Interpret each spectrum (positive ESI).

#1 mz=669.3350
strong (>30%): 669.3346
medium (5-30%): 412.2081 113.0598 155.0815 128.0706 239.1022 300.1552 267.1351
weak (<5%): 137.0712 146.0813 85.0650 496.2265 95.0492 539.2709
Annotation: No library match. No formula scored well. By mass alone: 155.0815 C7H11N2O2+, 146.0813 C6H12NO3+, 137.0712 C7H9N2O+, 128.0706 C6H10NO2+, 113.0598 C6H9O2+, 95.0492 C6H7O+, 85.0650 C5H9O+. Eluted at 138 s.

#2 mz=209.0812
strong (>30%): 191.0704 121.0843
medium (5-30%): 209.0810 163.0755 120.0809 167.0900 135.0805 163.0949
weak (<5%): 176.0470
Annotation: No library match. No formula scored well. Mass differences fit H2O to 191.0704, CH2O2 to 163.0755. By mass alone: 135.0805 C9H11O+. Eluted at 139 s.

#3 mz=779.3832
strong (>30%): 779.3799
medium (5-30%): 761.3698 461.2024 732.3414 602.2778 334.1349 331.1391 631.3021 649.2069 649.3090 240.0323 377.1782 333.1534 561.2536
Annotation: Likely formula C34H56N6O13 ([M+Na]+, ion C34H56N6NaO13+). Likely class: Carboxylic acids and derivatives. Another ion of the same compound would help confirm this. Confidence 0.87. Eluted at 140 s.
Peak assignments: 240.0323 = C4H11NNaO9+ | 602.2778 = C26H45NNaO13+ (loss of C8H11N5) | 631.3021 = C25H46N5NaO12+• | 649.3090 = C31H45N4O11+ (loss of C3H11N2NaO2) | 732.3414 = C33H51N5NaO12+ (loss of CH5NO) | 761.3698 = C34H54N6NaO12+ (loss of H2O) | 779.3799 = precursor

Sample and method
Sample origin: Eutypa lata
Instrument: Q Exactive
Preparation in this study: Fungal culture extracts analysed by LC-MS on a Q Exactive.
Study design: Untargeted metabolomics of Eutypa lata fungal culture extracts, examining siderophore production with and without added iron. Design compares cultures grown with iron addition to those without.
Sample metadata: extract: culture extract
Data set: Fungal siderophores with iron-addition
